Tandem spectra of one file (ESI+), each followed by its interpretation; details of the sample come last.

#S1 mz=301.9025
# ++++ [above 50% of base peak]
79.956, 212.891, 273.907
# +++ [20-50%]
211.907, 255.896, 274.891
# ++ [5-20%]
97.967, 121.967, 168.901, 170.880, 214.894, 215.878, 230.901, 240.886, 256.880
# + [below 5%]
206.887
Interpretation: Reads as inorganic or metal-containing ion. Estimated probability 0.80. RT 0.2 min.

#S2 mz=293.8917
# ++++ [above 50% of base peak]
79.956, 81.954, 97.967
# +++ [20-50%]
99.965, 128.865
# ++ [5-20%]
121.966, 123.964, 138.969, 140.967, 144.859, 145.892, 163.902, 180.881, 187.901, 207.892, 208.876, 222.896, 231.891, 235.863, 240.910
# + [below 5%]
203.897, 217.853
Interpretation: Reads as inorganic or metal-containing ion. Estimated probability 0.80. RT 0.2 min.

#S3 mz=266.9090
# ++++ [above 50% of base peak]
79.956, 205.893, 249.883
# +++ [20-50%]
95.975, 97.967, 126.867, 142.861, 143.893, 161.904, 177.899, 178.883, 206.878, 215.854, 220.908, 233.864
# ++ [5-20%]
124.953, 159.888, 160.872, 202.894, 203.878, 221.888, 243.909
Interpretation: Reads as inorganic or metal-containing ion. Estimated probability 0.80. RT 0.3 min.

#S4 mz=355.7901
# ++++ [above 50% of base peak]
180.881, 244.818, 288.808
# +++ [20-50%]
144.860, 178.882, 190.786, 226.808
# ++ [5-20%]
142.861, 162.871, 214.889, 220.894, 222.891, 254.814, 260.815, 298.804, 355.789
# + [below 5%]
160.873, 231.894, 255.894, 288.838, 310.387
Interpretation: Reads as inorganic or metal-containing ion. Estimated probability 0.80. RT 0.3 min.

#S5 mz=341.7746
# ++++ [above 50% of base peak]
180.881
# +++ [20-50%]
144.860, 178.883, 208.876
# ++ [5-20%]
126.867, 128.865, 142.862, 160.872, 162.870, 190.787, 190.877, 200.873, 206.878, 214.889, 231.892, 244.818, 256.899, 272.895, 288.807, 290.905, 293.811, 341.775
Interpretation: Reads as inorganic or metal-containing ion. Estimated probability 0.80. RT 0.3 min.

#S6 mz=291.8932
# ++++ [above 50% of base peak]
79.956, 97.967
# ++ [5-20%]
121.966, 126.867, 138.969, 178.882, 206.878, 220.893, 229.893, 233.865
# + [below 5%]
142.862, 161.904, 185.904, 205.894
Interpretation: Reads as inorganic or metal-containing ion. Estimated probability 0.80. RT 0.3 min.

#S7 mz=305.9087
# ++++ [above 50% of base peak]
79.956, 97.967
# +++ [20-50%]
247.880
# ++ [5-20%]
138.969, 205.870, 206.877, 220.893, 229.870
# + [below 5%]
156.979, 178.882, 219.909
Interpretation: Reads as inorganic or metal-containing ion. Estimated probability 0.80. RT 0.3 min.

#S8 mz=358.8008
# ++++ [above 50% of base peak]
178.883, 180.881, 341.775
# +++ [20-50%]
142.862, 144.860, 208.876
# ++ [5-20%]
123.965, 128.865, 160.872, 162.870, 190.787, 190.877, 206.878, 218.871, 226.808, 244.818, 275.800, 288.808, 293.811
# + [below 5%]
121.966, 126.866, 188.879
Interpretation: Reads as inorganic or metal-containing ion. Estimated probability 0.80. RT 0.3 min.

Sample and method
Instrument: Q Exactive
Study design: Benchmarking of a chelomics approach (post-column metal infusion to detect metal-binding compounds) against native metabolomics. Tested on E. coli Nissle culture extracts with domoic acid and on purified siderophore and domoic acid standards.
This injection: material: domoic acid standard; run type: standard
Title: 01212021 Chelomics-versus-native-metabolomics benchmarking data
